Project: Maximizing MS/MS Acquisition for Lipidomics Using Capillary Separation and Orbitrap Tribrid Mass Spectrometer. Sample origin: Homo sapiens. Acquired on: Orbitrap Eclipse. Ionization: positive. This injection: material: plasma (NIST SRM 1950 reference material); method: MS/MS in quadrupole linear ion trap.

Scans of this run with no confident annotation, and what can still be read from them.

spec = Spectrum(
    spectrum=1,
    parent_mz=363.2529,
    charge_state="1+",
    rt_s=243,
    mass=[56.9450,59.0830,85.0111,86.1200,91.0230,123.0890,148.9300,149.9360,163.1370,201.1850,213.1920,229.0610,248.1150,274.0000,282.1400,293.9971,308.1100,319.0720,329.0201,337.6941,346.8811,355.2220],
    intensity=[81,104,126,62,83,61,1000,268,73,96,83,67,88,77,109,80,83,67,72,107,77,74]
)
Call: Ion formula probably C22H35O4+. Some main peaks are unassigned, so the spectrum may be mixed.

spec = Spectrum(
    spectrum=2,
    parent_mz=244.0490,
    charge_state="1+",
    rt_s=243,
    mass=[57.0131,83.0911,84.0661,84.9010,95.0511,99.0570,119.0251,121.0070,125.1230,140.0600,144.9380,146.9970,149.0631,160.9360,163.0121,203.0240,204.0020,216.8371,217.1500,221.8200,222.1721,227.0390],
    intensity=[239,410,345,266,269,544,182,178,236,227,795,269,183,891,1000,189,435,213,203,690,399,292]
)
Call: Not annotated.

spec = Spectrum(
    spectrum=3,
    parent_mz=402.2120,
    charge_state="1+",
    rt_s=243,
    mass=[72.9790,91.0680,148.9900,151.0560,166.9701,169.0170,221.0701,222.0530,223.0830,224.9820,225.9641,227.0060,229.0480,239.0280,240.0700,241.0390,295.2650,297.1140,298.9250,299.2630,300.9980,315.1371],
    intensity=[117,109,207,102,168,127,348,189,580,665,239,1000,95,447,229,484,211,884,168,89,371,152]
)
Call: Likely siloxane background ion. This scan alone may not settle the call.

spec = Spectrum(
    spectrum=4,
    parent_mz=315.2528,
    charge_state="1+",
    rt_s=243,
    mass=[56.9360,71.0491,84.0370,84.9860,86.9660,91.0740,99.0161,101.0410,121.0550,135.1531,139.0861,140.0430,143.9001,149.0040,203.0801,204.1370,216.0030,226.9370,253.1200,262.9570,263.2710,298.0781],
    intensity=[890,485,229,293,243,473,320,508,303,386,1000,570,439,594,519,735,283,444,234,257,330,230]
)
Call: Ion formula probably C18H35O4+. Some main peaks are unassigned, so the spectrum may be mixed.

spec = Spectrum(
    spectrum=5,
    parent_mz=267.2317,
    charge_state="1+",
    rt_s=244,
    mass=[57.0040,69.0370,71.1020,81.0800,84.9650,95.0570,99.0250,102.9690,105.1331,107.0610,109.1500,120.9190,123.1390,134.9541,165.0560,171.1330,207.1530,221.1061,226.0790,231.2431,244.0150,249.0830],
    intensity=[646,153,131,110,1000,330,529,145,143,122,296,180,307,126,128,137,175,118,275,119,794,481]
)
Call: Ion formula probably C17H31O2+. Some main peaks are unassigned, so the spectrum may be mixed.

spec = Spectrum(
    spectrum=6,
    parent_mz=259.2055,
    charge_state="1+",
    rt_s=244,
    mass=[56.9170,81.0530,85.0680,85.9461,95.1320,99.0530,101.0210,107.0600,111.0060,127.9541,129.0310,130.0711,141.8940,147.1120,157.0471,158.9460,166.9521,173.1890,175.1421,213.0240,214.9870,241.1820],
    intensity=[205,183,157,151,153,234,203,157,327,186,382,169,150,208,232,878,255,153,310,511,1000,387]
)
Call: Not annotated.

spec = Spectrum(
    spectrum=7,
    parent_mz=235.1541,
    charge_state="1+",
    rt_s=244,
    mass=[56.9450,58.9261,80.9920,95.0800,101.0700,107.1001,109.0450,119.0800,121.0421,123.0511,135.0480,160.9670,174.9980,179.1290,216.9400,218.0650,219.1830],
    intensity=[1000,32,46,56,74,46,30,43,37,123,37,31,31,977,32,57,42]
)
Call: The ion is C11H23O5+. This scan alone may not settle the call.

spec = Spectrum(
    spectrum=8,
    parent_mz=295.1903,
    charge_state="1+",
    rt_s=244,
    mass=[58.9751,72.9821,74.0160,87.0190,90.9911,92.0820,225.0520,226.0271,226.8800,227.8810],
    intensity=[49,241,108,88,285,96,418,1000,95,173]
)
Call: Likely siloxane background ion. This scan alone may not settle the call.

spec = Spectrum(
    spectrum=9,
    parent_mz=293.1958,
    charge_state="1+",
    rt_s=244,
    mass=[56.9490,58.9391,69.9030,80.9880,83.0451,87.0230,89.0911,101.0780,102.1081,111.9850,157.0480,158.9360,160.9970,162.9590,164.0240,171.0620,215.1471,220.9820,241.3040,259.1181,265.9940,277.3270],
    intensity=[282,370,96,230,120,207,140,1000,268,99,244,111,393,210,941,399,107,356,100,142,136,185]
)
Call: Neutral losses: C6H6 to 215.1471.

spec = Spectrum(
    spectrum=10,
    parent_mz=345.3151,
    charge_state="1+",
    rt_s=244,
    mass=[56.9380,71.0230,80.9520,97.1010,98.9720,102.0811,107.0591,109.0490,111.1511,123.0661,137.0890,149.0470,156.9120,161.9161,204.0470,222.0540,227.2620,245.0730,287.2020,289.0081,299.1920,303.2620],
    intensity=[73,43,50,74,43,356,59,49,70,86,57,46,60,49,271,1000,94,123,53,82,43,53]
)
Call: Unassigned.

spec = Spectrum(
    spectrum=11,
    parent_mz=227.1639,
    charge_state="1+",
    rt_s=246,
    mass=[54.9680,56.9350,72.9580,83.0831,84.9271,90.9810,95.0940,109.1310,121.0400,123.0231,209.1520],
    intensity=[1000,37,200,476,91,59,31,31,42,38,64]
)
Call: The ion is C13H23O3+. This scan alone may not settle the call. Some main peaks are unassigned, so the spectrum may be mixed.

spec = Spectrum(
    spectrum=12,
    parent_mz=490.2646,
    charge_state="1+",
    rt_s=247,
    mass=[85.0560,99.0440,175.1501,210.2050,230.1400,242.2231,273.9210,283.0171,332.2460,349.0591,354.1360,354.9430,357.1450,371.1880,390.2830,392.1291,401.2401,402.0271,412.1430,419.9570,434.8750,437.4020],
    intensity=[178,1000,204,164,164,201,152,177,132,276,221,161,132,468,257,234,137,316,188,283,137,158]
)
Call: Ion formula probably C23H40NO10+.

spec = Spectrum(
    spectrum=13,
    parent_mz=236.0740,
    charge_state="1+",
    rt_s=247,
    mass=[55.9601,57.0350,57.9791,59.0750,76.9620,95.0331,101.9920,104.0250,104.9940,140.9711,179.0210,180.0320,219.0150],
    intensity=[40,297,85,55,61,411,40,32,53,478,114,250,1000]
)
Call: Ion formula probably C12H14NO2S+. This scan alone may not settle the call. Some main peaks are unassigned, so the spectrum may be mixed.

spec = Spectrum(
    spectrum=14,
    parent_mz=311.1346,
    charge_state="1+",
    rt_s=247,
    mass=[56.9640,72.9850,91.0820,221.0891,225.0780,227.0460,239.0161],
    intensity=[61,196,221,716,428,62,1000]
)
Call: Likely siloxane background ion. This scan alone may not settle the call.

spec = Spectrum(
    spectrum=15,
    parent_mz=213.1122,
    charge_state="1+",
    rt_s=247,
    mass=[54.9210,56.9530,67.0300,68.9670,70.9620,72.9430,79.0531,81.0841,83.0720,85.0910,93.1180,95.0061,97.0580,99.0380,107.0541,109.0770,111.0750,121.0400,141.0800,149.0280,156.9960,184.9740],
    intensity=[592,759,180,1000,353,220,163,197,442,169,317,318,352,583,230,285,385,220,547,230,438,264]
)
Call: Ion formula probably C11H17O4+. Another ion of the same compound would help confirm this. Some main peaks are unassigned, so the spectrum may be mixed.

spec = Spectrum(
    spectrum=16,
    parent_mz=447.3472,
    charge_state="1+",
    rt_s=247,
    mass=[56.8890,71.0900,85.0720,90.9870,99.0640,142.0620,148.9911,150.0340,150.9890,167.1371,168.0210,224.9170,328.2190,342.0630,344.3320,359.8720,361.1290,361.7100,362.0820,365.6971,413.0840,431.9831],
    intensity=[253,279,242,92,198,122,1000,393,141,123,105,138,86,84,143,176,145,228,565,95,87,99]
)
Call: Ion formula probably C28H47O4+. Some main peaks are unassigned, so the spectrum may be mixed.

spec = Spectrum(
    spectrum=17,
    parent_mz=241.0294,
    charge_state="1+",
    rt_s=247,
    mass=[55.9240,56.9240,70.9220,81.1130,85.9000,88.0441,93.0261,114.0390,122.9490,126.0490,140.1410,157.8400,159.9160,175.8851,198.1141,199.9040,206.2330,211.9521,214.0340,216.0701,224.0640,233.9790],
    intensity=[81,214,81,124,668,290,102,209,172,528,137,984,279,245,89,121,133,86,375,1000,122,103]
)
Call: Ion formula probably C12H10NaO2S+. Another ion of the same compound would help confirm this. Some main peaks are unassigned, so the spectrum may be mixed.

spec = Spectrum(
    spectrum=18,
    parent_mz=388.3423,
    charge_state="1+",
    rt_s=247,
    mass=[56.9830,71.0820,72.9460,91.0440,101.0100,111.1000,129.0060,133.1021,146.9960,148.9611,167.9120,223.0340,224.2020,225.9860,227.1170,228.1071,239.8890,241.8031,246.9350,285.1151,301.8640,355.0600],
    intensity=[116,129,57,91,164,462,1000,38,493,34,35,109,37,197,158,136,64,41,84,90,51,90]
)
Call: Ion formula probably C22H46NO4+. Some main peaks are unassigned, so the spectrum may be mixed.

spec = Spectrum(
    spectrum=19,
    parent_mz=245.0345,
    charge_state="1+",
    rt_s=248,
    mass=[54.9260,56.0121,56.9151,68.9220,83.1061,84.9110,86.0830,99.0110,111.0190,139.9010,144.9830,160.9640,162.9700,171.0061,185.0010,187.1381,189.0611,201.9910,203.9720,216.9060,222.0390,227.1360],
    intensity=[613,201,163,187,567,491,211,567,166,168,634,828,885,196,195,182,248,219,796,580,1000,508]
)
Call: No annotation.

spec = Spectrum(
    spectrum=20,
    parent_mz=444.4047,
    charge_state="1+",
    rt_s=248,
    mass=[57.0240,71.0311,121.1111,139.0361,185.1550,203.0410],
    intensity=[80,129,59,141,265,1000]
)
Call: The ion is C26H54NO4+. This scan alone may not settle the call. Some main peaks are unassigned, so the spectrum may be mixed.

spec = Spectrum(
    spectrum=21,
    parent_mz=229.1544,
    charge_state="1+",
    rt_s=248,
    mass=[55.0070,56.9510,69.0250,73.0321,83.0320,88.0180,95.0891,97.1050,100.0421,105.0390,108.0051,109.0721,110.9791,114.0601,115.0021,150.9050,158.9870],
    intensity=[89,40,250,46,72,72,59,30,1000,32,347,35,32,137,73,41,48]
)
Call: Ion formula probably C11H21N2O3+. This scan alone may not settle the call. Some main peaks are unassigned, so the spectrum may be mixed.

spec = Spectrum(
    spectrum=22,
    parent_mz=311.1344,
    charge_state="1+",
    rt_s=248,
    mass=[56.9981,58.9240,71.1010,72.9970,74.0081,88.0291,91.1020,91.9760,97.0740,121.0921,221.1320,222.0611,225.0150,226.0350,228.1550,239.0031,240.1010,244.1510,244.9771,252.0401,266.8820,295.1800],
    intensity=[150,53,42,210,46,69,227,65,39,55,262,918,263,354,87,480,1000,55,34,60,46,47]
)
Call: Likely siloxane background ion. This scan alone may not settle the call.
